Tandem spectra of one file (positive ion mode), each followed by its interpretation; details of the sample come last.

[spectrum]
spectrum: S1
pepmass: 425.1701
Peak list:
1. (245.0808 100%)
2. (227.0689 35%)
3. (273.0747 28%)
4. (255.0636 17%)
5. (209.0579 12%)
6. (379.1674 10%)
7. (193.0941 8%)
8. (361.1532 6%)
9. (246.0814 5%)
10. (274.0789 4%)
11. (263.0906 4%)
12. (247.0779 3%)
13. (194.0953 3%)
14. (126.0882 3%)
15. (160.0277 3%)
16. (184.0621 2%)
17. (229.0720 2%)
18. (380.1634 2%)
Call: Formula: undetermined. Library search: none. RT = 55 s

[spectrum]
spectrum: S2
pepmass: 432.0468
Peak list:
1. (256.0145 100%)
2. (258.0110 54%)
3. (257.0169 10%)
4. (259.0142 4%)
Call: Tentative composition C15H16Cl2N5O6+. RT = 86 s.
Annotated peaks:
  256.0145 C9H8Cl2N5+ loss of C6H8O6
Structure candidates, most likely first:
  Nc1nnc(-c2cccc(Cl)c2Cl)c(NC2OC(C(=O)O)C(O)C(O)C2O)n1 as [M+H]+: 7%
  Nc1nc(N)[n+](C2OC(C(=O)O)C(O)C(O)C2O)nc1-c1cccc(Cl)c1Cl as [M]+: 4%
  other: 89%

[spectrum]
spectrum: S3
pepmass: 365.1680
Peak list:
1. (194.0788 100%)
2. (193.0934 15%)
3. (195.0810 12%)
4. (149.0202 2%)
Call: Tentative composition C16H26N2NaO6+. RT = 97 s.
Annotated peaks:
  194.0788 C8H13NNaO3+ loss of C8H13NO3
  193.0934 C8H14N2NaO2+ loss of C8H12O4

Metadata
Species: Homo sapiens
Mass spectrometer: maXis
This injection: material: plasma
Study: S aureus infection biomarkers
